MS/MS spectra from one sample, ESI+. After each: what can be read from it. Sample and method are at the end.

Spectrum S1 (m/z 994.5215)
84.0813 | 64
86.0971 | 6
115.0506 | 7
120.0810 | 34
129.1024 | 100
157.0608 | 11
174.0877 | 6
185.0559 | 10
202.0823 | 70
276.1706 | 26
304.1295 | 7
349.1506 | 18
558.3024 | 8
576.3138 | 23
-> Small ions: 174.0877 C6H12N3O3+, 157.0608 C6H9N2O3+, 129.1024 C6H13N2O+, 120.0810 C8H10N+, 115.0506 C4H7N2O2+, 86.0971 C5H12N+, 84.0813 C5H10N+. Observed at 4.4 min.

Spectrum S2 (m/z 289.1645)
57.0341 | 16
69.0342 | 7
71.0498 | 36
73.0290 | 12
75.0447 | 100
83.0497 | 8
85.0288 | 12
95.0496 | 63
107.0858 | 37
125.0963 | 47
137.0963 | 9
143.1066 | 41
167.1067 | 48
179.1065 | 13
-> Best ion formula, uncertain: C14H25O6+. Observed at 4.4 min.
Peak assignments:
  57.0341: C3H5O+
  69.0342: C4H5O+
  71.0498: C4H7O+
  73.0290: C3H5O2+
  75.0447: C3H7O2+
  83.0497: C5H7O+
  85.0288: C4H5O2+
  95.0496: C6H7O+
  107.0858: C8H11+
  125.0963: C8H13O+
  137.0963: C9H13O+
  143.1066: C8H15O2+
  167.1067: C10H15O2+
  179.1065: C11H15O2+

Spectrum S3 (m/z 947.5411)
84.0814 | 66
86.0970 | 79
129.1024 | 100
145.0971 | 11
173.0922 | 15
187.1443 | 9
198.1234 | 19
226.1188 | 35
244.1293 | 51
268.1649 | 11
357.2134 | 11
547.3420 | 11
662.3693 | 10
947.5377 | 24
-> Best ion formula, uncertain: C41H75N10O15+. Observed at 4.4 min.
Chance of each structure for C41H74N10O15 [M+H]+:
  CCC(C)C(NC(=O)C(CC(C)C)NC(=O)C(NC(=O)C(CO)NC(=O)C(C)NC(=O)C(CC(C)C)NC(=O)C(CC(=O)O)NC(=O)C(N)CCCCN)C(C)O)C(=O)NC(CO)C(=O)O 22%
  not listed 78%
Peak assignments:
  84.0814: C5H10N+
  86.0970: C5H12N+
  129.1024: C6H13N2O+
  145.0971: C6H13N2O2+
  173.0922: C7H13N2O3+
  187.1443: C9H19N2O2+
  198.1234: C9H16N3O2+
  226.1188: C10H16N3O3+
  244.1293: C10H18N3O4+
  268.1649: C11H20N6O2+•
  547.3420: C19H47N8O10+
  947.5377: C41H75N10O15+ precursor

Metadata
Species: Chlorogloeopsis fritschii PCC 6912
Instrument: Q Exactive HF
Material: culture supernatant
Setting: shaking flask culture
Extract: solid phase extraction
Title: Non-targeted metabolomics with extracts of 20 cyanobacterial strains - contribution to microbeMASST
